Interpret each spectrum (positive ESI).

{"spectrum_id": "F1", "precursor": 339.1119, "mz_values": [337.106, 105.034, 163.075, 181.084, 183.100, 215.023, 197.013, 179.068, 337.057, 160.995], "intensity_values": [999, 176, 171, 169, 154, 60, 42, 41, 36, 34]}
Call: Tentatively Diethylene glycol dibenzoate, O=C(OCCOCCOC(=O)c1ccccc1)c1ccccc1 (C18H18O5, [M+Na]+). The selected precursor is its M+2 isotope peak. It comes off at 75 s.

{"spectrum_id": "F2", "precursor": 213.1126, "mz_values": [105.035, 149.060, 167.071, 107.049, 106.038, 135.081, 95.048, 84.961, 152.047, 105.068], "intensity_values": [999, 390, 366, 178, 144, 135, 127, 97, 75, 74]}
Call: Ion C11H17O4+, likely [M+H]+ of C11H16O4; structure open. It comes off at 146 s.
Annotated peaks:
  m/z 167.071 C9H11O3+ (loss of C2H6O)
  m/z 149.060 C9H9O2+ (loss of C2H8O2)
  m/z 135.081 C9H11O+ (loss of C2H6O3)
  m/z 107.049 C7H7O+
  m/z 105.035 C7H5O+
  m/z 95.048 C6H7O+
Candidates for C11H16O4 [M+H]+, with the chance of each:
  4-(3-hydroxypropyl)-2,6-dimethoxyphenol, COc1cc(CCCO)cc(OC)c1O 11%
  2-[2-hydroxyethoxy(phenyl)methoxy]ethanol, OCCOC(OCCO)c1ccccc1 4%
  none of these 85%

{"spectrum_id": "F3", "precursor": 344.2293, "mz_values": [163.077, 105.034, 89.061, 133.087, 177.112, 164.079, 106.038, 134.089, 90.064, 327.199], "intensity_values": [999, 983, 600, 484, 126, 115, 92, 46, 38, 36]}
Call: [M+NH4]+ of C14H30O8, probably heptaethylene glycol, OCCOCCOCCOCCOCCOCCOCCO. Class: Organooxygen compounds. It comes off at 157 s.
Annotated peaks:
  m/z 177.112 C8H17O4+
  m/z 163.077 C10H11O2+
  m/z 133.087 C6H13O3+
  m/z 105.034 C7H5O+
  m/z 89.061 C4H9O2+
Candidates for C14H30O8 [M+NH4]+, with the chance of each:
  heptaethylene glycol, OCCOCCOCCOCCOCCOCCOCCO 89%
  none of these 11%

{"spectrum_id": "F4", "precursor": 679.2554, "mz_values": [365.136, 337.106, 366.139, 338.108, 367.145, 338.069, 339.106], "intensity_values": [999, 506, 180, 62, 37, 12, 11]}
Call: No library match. Tentative formulas, best first: C33H43O15+, score 0.16; C28H43N2O17+, score 0.10; C40H39O10+, score 0.10. It comes off at 80 s.

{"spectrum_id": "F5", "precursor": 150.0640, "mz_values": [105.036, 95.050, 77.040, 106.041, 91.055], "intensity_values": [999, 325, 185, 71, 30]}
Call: Ion C7H8N3O+, likely [M+H]+ of C7H7N3O; structure open. Some main peaks are unassigned, so the spectrum may be mixed. It comes off at 135 s.

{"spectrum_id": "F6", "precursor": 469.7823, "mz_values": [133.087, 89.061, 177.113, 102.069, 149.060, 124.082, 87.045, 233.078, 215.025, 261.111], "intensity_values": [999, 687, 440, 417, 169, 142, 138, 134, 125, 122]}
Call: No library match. No confident formula. Fragments with one fitting formula: 89.061 C4H9O2+, 87.045 C4H7O2+. It comes off at 231 s.

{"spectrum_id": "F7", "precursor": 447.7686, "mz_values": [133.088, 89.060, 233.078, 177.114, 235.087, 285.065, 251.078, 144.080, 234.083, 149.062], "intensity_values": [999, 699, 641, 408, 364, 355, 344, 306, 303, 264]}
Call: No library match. No confident formula. Fragments with one fitting formula: 89.060 C4H9O2+. It comes off at 228 s.

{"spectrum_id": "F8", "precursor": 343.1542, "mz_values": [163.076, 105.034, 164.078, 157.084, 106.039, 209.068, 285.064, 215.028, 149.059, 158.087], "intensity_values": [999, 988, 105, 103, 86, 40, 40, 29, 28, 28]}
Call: Tentatively Di(propylene glycol) dibenzoate, CC(COCC(C)OC(=O)c1ccccc1)OC(=O)c1ccccc1 (C20H22O5, [M+H]+). It comes off at 47 s.
Annotated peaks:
  m/z 163.076 C10H11O2+
  m/z 105.034 C7H5O+
Candidates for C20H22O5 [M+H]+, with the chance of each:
  Di(propylene glycol) dibenzoate, CC(COCC(C)OC(=O)c1ccccc1)OC(=O)c1ccccc1 60%
  2-(2-benzoyloxypropoxy)propyl benzoate, CC(COC(=O)c1ccccc1)OCC(C)OC(=O)c1ccccc1 11%
  3-(3-benzoyloxypropoxy)propyl benzoate, O=C(OCCCOCCCOC(=O)c1ccccc1)c1ccccc1 10%
  2-(1-benzoyloxypropan-2-yloxy)propyl benzoate, CC(COC(=O)c1ccccc1)OC(C)COC(=O)c1ccccc1 9%
  none of these 10%

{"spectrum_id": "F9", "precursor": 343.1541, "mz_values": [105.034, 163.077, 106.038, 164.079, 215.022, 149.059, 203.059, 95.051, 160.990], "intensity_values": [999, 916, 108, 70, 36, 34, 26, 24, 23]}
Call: Tentatively Di(propylene glycol) dibenzoate, CC(COCC(C)OC(=O)c1ccccc1)OC(=O)c1ccccc1 (C20H22O5, [M+H]+). It comes off at 96 s.
Annotated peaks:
  m/z 163.077 C10H11O2+
  m/z 105.034 C7H5O+
Candidates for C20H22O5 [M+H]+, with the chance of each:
  Di(propylene glycol) dibenzoate, CC(COCC(C)OC(=O)c1ccccc1)OC(=O)c1ccccc1 60%
  2-(2-benzoyloxypropoxy)propyl benzoate, CC(COC(=O)c1ccccc1)OCC(C)OC(=O)c1ccccc1 11%
  3-(3-benzoyloxypropoxy)propyl benzoate, O=C(OCCCOCCCOC(=O)c1ccccc1)c1ccccc1 10%
  2-(1-benzoyloxypropan-2-yloxy)propyl benzoate, CC(COC(=O)c1ccccc1)OC(C)COC(=O)c1ccccc1 9%
  none of these 10%

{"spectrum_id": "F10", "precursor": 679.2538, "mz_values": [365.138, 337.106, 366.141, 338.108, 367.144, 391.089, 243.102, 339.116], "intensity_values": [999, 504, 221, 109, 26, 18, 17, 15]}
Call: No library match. Tentative formulas, best first: C33H43O15+, score 0.09. It comes off at 142 s.

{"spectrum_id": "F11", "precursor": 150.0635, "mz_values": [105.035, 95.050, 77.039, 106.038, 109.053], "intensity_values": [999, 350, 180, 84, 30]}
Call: Composition C9H9O2+; not identified further. The selected precursor is its M+1 isotope peak. It comes off at 102 s.

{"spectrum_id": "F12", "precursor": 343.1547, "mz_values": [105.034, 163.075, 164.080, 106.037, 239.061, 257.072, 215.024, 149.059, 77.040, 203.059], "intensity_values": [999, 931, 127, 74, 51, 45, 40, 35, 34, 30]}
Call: Tentatively Di(propylene glycol) dibenzoate, CC(COCC(C)OC(=O)c1ccccc1)OC(=O)c1ccccc1 (C20H22O5, [M+H]+). It comes off at 163 s.
Annotated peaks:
  m/z 163.075 C10H11O2+
  m/z 105.034 C7H5O+
Candidates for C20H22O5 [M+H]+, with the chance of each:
  Di(propylene glycol) dibenzoate, CC(COCC(C)OC(=O)c1ccccc1)OC(=O)c1ccccc1 60%
  2-(2-benzoyloxypropoxy)propyl benzoate, CC(COC(=O)c1ccccc1)OCC(C)OC(=O)c1ccccc1 11%
  3-(3-benzoyloxypropoxy)propyl benzoate, O=C(OCCCOCCCOC(=O)c1ccccc1)c1ccccc1 10%
  2-(1-benzoyloxypropan-2-yloxy)propyl benzoate, CC(COC(=O)c1ccccc1)OC(C)COC(=O)c1ccccc1 9%
  none of these 10%

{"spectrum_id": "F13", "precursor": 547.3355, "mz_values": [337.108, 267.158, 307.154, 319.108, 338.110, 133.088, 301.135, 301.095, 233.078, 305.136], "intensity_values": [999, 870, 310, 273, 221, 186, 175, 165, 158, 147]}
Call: Best ion formula, uncertain: C24H51O13+. A better scan would help confirm this. Some main peaks are unassigned, so the spectrum may be mixed. It comes off at 200 s.

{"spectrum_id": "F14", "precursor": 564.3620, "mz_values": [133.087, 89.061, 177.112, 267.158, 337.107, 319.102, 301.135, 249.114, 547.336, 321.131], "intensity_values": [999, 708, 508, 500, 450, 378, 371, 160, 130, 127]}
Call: [M+NH4]+ of C24H50O13, probably dodecaethylene glycol, OCCOCCOCCOCCOCCOCCOCCOCCOCCOCCOCCOCCO. It comes off at 200 s.
Annotated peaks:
  m/z 547.336 C24H51O13+ (loss of NH3)
  m/z 267.158 C15H23O4+
  m/z 249.114 C14H17O4+
  m/z 177.112 C8H17O4+
  m/z 133.087 C6H13O3+
  m/z 89.061 C4H9O2+
Candidates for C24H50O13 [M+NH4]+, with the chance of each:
  dodecaethylene glycol, OCCOCCOCCOCCOCCOCCOCCOCCOCCOCCOCCOCCO 81%
  none of these 19%

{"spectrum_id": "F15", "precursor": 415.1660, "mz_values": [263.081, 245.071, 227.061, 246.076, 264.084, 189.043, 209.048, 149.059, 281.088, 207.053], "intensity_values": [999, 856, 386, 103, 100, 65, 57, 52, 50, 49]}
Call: Best ion formula, uncertain: C30H23O2+. May be an in-source fragment. Some main peaks are unassigned, so the spectrum may be mixed. It comes off at 213 s.

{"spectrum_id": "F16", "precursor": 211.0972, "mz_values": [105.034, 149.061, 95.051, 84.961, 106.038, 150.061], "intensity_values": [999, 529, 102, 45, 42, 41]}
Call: [M+H]+ of C11H14O4, probably 2-(2-Hydroxyethoxy)ethyl benzoate, O=C(OCCOCCO)c1ccccc1. Class: Benzene and substituted derivatives. It comes off at 112 s.
Annotated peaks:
  m/z 149.061 C9H9O2+ (loss of C2H6O2)
  m/z 105.034 C7H5O+ benzoyl
  m/z 95.051 C6H7O+
Candidates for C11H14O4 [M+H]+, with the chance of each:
  2-(2-Hydroxyethoxy)ethyl benzoate, O=C(OCCOCCO)c1ccccc1 75%
  none of these 25%

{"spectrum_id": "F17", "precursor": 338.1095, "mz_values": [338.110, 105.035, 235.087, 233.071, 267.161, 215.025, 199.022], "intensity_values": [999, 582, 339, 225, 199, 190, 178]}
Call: Best ion formula, uncertain: C18H18NaO5+. The selected precursor is its M+1 isotope peak. It comes off at 185 s.

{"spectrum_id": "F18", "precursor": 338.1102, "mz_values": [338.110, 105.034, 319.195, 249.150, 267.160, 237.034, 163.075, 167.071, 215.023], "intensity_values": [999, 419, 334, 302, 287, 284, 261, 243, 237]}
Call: Tentatively Diethylene glycol dibenzoate, O=C(OCCOCCOC(=O)c1ccccc1)c1ccccc1 (C18H18O5, [M+Na]+). The selected precursor is its M+1 isotope peak. It comes off at 215 s.

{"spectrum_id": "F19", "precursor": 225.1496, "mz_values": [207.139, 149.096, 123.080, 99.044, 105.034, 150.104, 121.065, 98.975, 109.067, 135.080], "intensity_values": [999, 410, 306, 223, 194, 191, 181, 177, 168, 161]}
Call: Composition C13H21O3+; not identified further. A better scan would help confirm this. It comes off at 214 s.
Annotated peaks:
  m/z 207.139 C13H19O2+ (loss of H2O)
  m/z 149.096 C10H13O+ (loss of C3H8O2)
  m/z 135.080 C9H11O+ (loss of C4H10O2)
  m/z 123.080 C8H11O+
  m/z 121.065 C8H9O+
  m/z 109.067 C7H9O+
  m/z 105.034 C7H5O+
  m/z 99.044 C5H7O2+

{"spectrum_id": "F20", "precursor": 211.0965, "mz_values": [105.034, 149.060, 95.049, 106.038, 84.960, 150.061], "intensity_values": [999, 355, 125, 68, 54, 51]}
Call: [M+H]+ of C11H14O4, probably 2-(2-Hydroxyethoxy)ethyl benzoate, O=C(OCCOCCO)c1ccccc1. It comes off at 79 s.
Annotated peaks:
  m/z 149.060 C9H9O2+ (loss of C2H6O2)
  m/z 105.034 C7H5O+ benzoyl
  m/z 95.049 C6H7O+
Candidates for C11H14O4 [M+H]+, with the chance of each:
  2-(2-Hydroxyethoxy)ethyl benzoate, O=C(OCCOCCO)c1ccccc1 75%
  none of these 25%

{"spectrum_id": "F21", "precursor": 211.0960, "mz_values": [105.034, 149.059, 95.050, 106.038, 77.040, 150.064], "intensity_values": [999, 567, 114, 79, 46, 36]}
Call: [M+H]+ of C11H14O4, probably 2-(2-Hydroxyethoxy)ethyl benzoate, O=C(OCCOCCO)c1ccccc1. Class: Benzene and substituted derivatives. It comes off at 72 s.
Annotated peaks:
  m/z 149.059 C9H9O2+ (loss of C2H6O2)
  m/z 105.034 C7H5O+ benzoyl
  m/z 95.050 C6H7O+
  m/z 77.040 C6H5+ phenyl
Candidates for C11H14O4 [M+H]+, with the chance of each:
  2-(2-Hydroxyethoxy)ethyl benzoate, O=C(OCCOCCO)c1ccccc1 75%
  none of these 25%

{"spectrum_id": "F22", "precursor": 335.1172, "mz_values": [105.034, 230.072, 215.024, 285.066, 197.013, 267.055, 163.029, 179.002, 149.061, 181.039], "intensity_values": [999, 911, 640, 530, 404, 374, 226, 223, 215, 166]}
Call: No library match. Tentative formulas, best first: C15H19N4O3S+, score 0.47. Mass differences fit C5H8 to 267.055. It comes off at 225 s.

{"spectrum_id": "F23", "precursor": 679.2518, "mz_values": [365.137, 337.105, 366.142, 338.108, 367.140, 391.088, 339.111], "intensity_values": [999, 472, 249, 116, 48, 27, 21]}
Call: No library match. Tentative formulas, best first: C40H39O10+, score 0.17. It comes off at 109 s.

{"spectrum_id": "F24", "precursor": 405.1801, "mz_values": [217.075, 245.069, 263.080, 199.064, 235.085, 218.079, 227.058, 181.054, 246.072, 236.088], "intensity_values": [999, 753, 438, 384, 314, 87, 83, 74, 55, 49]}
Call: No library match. Tentative formulas, best first: C19H25N4O6+, score 0.10. It comes off at 57 s.

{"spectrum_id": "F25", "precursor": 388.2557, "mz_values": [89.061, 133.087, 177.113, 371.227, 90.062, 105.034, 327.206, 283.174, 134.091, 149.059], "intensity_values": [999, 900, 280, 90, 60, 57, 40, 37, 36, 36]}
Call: [M+NH4]+ of C16H34O9, probably Octaethylene glycol, OCCOCCOCCOCCOCCOCCOCCOCCO. It comes off at 170 s.
Annotated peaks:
  m/z 371.227 C16H35O9+ (loss of NH3)
  m/z 177.113 C8H17O4+
  m/z 133.087 C6H13O3+
  m/z 105.034 C7H5O+
  m/z 89.061 C4H9O2+
Candidates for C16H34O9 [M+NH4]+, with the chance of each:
  Octaethylene glycol, OCCOCCOCCOCCOCCOCCOCCOCCO 88%
  none of these 12%

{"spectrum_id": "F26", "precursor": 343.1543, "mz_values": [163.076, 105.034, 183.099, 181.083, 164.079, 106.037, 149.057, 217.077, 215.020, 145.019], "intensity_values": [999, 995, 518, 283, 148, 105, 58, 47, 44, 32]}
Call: Tentatively Di(propylene glycol) dibenzoate, CC(COCC(C)OC(=O)c1ccccc1)OC(=O)c1ccccc1 (C20H22O5, [M+H]+). A better scan would help confirm this. It comes off at 65 s.
Annotated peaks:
  m/z 163.076 C10H11O2+
  m/z 105.034 C7H5O+
Candidates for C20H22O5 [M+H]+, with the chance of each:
  Di(propylene glycol) dibenzoate, CC(COCC(C)OC(=O)c1ccccc1)OC(=O)c1ccccc1 55%
  3-(3-benzoyloxypropoxy)propyl benzoate, O=C(OCCCOCCCOC(=O)c1ccccc1)c1ccccc1 16%
  2-(2-benzoyloxypropoxy)propyl benzoate, CC(COC(=O)c1ccccc1)OCC(C)OC(=O)c1ccccc1 10%
  3-(2-benzoyloxypropoxy)propyl benzoate, CC(COCCCOC(=O)c1ccccc1)OC(=O)c1ccccc1 8%
  none of these 11%

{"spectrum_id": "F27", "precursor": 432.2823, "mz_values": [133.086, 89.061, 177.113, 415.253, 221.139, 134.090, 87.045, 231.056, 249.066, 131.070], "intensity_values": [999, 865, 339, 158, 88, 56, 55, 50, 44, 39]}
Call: [M+NH4]+ of C18H38O10, probably Nonaethylene glycol, OCCOCCOCCOCCOCCOCCOCCOCCOCCO. It comes off at 178 s.
Annotated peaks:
  m/z 415.253 C18H39O10+ (loss of NH3)
  m/z 221.139 C10H21O5+
  m/z 177.113 C8H17O4+
  m/z 133.086 C6H13O3+
  m/z 89.061 C4H9O2+
  m/z 87.045 C4H7O2+
Candidates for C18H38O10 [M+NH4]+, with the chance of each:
  Nonaethylene glycol, OCCOCCOCCOCCOCCOCCOCCOCCOCCO 87%
  none of these 13%

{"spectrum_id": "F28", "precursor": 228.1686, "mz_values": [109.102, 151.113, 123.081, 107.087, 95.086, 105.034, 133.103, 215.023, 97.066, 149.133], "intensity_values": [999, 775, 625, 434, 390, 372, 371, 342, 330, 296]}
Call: Ion C13H23O3+, likely [M+H]+ of C13H22O3; structure open. The selected precursor is its M+1 isotope peak. It comes off at 201 s.

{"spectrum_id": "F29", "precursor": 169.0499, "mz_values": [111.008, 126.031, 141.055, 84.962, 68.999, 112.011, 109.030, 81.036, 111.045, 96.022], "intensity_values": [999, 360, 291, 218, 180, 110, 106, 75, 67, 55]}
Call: Tentatively 2,6-Dimethoxyquinone, COC1=CC(=O)C=C(OC)C1=O (C8H8O4, [M+H]+). It comes off at 103 s.
Annotated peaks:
  m/z 141.055 C7H9O3+ (loss of CO)
  m/z 111.045 C6H7O2+ (loss of C2H2O2)
  m/z 111.008 C5H3O3+ (loss of C3H6O)
  m/z 109.030 C6H5O2+ (loss of C2H4O2)
Candidates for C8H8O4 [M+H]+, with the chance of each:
  2,6-Dimethoxyquinone, COC1=CC(=O)C=C(OC)C1=O 60%
  2,5-Dimethoxy-1,4-benzoquinone, COC1=CC(=O)C(OC)=CC1=O 14%
  4,5-dimethoxycyclohexa-3,5-diene-1,2-dione, COC1=CC(=O)C(=O)C=C1OC 5%
  3,5-dimethoxycyclohexa-3,5-diene-1,2-dione, COC1=CC(=O)C(=O)C(OC)=C1 4%
  none of these 17%

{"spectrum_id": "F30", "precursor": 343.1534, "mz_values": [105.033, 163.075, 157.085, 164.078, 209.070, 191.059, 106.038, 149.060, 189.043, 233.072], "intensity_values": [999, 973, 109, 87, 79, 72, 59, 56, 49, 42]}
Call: Ion C20H23O5+, likely [M+H]+ of C20H22O5; structure open. A better scan would help confirm this. It comes off at 45 s.
Annotated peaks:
  m/z 163.075 C10H11O2+
  m/z 149.060 C9H9O2+
  m/z 105.033 C7H5O+
Candidates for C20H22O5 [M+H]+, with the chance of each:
  Di(propylene glycol) dibenzoate, CC(COCC(C)OC(=O)c1ccccc1)OC(=O)c1ccccc1 28%
  2-(2-benzoyloxypropoxy)propyl benzoate, CC(COC(=O)c1ccccc1)OCC(C)OC(=O)c1ccccc1 17%
  3-(3-benzoyloxypropoxy)propyl benzoate, O=C(OCCCOCCCOC(=O)c1ccccc1)c1ccccc1 9%
  none of these 46%

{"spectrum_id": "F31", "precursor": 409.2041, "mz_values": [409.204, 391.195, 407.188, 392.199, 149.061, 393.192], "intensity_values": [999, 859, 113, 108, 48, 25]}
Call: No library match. Tentative formulas, best first: C25H29O5+, score 0.50; C25H30ClN2O+, score 0.15. If C25H29O5+: peaks explained: 391.195 C25H27O4+, 149.061 C9H9O2+. Mass differences fit H2O to 391.195. It comes off at 162 s.

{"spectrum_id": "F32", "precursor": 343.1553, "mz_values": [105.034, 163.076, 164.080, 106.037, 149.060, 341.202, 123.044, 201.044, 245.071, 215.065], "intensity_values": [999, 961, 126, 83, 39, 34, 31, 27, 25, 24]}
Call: Tentatively Di(propylene glycol) dibenzoate, CC(COCC(C)OC(=O)c1ccccc1)OC(=O)c1ccccc1 (C20H22O5, [M+H]+). Class: Benzene and substituted derivatives. It comes off at 165 s.
Annotated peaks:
  m/z 163.076 C10H11O2+
  m/z 105.034 C7H5O+
Candidates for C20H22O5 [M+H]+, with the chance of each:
  Di(propylene glycol) dibenzoate, CC(COCC(C)OC(=O)c1ccccc1)OC(=O)c1ccccc1 60%
  2-(2-benzoyloxypropoxy)propyl benzoate, CC(COC(=O)c1ccccc1)OCC(C)OC(=O)c1ccccc1 11%
  3-(3-benzoyloxypropoxy)propyl benzoate, O=C(OCCCOCCCOC(=O)c1ccccc1)c1ccccc1 10%
  2-(1-benzoyloxypropan-2-yloxy)propyl benzoate, CC(COC(=O)c1ccccc1)OC(C)COC(=O)c1ccccc1 9%
  none of these 10%

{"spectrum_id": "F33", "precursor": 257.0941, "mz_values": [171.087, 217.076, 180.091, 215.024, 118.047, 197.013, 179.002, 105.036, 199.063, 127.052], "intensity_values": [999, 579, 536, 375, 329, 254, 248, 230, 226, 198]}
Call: Likely metal adduct ion. It comes off at 60 s.

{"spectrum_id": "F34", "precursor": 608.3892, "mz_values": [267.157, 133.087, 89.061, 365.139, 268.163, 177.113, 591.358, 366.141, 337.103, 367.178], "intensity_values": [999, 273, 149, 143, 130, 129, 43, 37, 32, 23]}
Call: Best ion formula, uncertain: C26H58NO14+. It comes off at 205 s.

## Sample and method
Species: Homo sapiens
Mass spectrometer: maXis
Study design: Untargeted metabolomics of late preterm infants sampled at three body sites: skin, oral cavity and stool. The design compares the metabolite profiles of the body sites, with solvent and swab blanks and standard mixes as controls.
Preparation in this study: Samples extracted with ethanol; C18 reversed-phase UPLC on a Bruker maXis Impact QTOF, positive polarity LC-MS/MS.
Clinical group: healthy late preterm infant
Method: C18 RP-UPLC maXis Impact positive mode
Material: oral cavity swab
